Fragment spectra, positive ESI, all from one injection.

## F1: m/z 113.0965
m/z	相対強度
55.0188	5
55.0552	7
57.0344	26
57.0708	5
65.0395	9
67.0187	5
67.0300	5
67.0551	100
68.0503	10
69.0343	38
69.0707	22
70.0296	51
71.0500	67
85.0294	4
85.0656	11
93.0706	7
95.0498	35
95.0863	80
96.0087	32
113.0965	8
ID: Ion C7H13O+, likely [M+H]+ of C7H12O; structure open. Confidence 0.87. tR 0.2 min.
Annotated peaks: 113.0965 = C7H13O+ (precursor); 95.0863 = C7H11+ loss of H2O; 85.0656 = C5H9O+ loss of C2H4; 71.0500 = C4H7O+ loss of C3H6; 69.0707 = C5H9+ loss of C2H4O; 69.0343 = C4H5O+ loss of C3H8; 67.0551 = C5H7+ loss of C2H6O; 65.0395 = C5H5+ loss of C2H8O; 57.0708 = C4H9+ loss of C3H4O; 57.0344 = C3H5O+ loss of C4H8; 55.0552 = C4H7+ loss of C3H6O; 55.0188 = C3H3O+ loss of C4H10
Structure candidates for C7H12O [M+H]+, most likely first: 4-Heptenal, CCC=CCCC=O 26%; 2-methylcyclohexanone, CC1CCCCC1=O 7%; 1-Hepten-3-one, C=CC(=O)CCCC 5%; 1,6-Heptadien-4-ol, C=CCC(O)CC=C 3%; something else 59%

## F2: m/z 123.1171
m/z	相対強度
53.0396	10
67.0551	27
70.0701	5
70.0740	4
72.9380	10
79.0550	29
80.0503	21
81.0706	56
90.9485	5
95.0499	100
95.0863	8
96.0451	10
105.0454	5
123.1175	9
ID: Ion formula C9H15+; adduct and structure open. tR 0.2 min.

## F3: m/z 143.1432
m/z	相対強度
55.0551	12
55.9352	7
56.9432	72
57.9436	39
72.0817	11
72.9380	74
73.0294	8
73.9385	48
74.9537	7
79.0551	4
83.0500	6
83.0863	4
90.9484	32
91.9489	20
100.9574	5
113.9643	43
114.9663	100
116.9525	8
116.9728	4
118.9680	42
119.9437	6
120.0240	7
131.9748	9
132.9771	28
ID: Reads as inorganic or metal-containing ion. Confidence 0.80. tR 0.2 min.

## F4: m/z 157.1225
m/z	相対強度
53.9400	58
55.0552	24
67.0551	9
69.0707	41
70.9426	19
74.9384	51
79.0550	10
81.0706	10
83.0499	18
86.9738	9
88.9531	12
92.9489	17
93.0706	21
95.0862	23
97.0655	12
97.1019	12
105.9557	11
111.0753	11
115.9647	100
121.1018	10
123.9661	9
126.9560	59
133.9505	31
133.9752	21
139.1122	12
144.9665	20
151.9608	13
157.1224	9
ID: Ion formula probably C9H17O2+. Much of the strong signal is not assigned to this ion. tR 0.2 min.

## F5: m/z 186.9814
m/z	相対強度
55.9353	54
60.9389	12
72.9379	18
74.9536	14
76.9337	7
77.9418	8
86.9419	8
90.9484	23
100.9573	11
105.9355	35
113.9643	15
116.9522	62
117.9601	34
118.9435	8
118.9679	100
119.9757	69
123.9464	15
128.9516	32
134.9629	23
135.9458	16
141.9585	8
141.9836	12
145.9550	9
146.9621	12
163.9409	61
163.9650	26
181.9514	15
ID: Reads as inorganic or metal-containing ion. Confidence 0.80. tR 0.2 min.

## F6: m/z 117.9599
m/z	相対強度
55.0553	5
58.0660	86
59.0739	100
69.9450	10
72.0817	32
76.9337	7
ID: No confident match or formula. tR 0.2 min.

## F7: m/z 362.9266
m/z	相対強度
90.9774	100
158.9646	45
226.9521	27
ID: Reads as inorganic or metal-containing ion. Confidence 0.80. tR 0.2 min.

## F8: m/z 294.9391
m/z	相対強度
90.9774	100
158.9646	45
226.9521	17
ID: Reads as inorganic or metal-containing ion. Confidence 0.80. tR 0.2 min.

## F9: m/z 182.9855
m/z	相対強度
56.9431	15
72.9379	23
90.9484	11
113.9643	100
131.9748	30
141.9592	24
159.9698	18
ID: Reads as inorganic or metal-containing ion. Confidence 0.80. tR 0.3 min.

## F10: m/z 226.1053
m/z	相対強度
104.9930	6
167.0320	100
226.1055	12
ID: [M+Na]+ of C9H17NO4, probably Acetylcarnitine, CC(=O)OC(CC(=O)O)C[N+](C)(C)C. Confidence 0.77. tR 0.3 min.
Annotated peaks: 226.1055 = C9H17NNaO4+ (precursor); 167.0320 = C6H8NaO4+ loss of C3H9N
Structure candidates for C9H18NO4 [M+Na]+, most likely first: Acetylcarnitine, CC(=O)OC(CC(=O)O)C[N+](C)(C)C 77%; something else 23%

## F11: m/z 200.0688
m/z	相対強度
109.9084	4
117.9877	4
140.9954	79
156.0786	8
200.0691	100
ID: Ion C7H15KNO3+, likely [M+K]+ of C7H15NO3; structure open. Another ion of the same compound would help confirm this. Confidence 0.71. tR 0.3 min.
Annotated peaks: 200.0691 = C7H15KNO3+ (precursor); 156.0786 = C6H15KNO+ loss of CO2; 140.9954 = C4H6KO3+ loss of C3H9N

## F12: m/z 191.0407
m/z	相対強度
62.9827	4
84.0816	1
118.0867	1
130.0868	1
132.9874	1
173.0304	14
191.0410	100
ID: Precursor loses H2O to 173.0304. tR 0.3 min.

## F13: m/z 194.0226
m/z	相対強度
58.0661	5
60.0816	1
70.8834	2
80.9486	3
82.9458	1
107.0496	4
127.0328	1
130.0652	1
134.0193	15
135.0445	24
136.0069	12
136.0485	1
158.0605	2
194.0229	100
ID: Fragments with one fitting formula: 58.0661 C3H8N+. tR 0.3 min.

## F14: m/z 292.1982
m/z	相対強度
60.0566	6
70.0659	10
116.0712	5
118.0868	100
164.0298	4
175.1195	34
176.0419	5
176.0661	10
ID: Fragments with one fitting formula: 118.0868 C5H12NO2+, 116.0712 C5H10NO2+, 70.0659 C4H8N+. tR 0.3 min.

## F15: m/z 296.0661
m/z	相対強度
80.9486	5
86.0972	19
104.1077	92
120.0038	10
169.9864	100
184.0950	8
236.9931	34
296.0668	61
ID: Ion formula probably C8H20KNO6P+. Confidence 0.68. tR 0.3 min.
Annotated peaks: 296.0668 = C8H20KNO6P+ (precursor); 236.9931 = C5H11KO6P+ loss of C3H9N; 104.1077 = C5H14NO+; 86.0972 = C5H12N+

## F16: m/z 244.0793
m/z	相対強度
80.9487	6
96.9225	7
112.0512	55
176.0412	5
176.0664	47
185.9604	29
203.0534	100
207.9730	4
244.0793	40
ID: Ion formula probably C8H15NNaO6+. This scan alone may not settle the call. tR 0.3 min.

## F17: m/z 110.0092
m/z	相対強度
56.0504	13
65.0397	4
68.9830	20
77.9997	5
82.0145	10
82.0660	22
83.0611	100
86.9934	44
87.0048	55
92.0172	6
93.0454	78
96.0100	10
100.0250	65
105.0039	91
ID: Probably not a sample metabolite as such: magnesium adduct ion, MgC3H4NO2+. Confidence 0.80. tR 0.3 min.

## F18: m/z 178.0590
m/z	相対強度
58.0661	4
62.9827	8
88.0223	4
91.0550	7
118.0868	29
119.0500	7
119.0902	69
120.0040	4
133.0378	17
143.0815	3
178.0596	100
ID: Ion formula probably C6H9N3NaO2+. tR 0.3 min.

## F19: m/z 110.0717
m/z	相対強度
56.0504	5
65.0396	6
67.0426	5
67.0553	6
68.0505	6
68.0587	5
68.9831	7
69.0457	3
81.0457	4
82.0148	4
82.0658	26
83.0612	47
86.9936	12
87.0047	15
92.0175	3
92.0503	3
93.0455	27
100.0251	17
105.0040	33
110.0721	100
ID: Ion formula C5H8N3+; adduct and structure open. May be an in-source fragment. tR 0.3 min.

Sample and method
Organism or sample type: Mus musculus
MS platform: Q Exactive Plus
Extract: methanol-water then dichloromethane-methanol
Health: influenza
Material: plasma
Treatment: influenza A virus infection
Method: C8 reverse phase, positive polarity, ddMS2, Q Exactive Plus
Latitude and longitude as deposited: 35.19 N, 97.44 W
Data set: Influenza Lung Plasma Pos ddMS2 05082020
